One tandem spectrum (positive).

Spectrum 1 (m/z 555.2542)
ms2 = {69.0342: (51, "C4H5O+"), 70.0659: (59, "C4H8N+"), 72.0815: (278, "C4H10N+"), 85.0290: (52, "C4H5O2+"), 96.0812: (68, "C6H10N+"), 98.0605: (124, "C5H8NO+"), 98.0969: (544, "C6H12N+"), 115.0867: (126, "C5H11N2O+"), 119.0493: (48, "C8H7O+"), 124.1124: (141, "C8H14N+"), 132.0444: (200, "C8H6NO+"), 146.0603: (75, "C9H8NO+"), 147.0442: (375, "C9H7O2+"), 158.0599: (114, "C10H8NO+"), 200.1075: (60, "C13H14NO+"), 218.1184: (88, "C13H16NO2+"), 235.1440: (48, "C13H19N2O2+"), 243.1495: (85, "C15H19N2O+"), 261.1597: (916, "C15H21N2O2+"), 423.2125: (999, "C21H31N2O7+"), 457.1959: (62, "C24H29N2O7+"), 493.2190: (53, "C24H33N2O9+")}
Call: Best ion formula, uncertain: C26H39N2O11+. Estimated probability 0.77. Energy setting: 27.5.

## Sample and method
Species named by the depositors: Ormosia hosiei
Acquired on: Q Exactive
Study: Reference metabolome of Ormosia hosiei, several tissues, redundant spectra removed
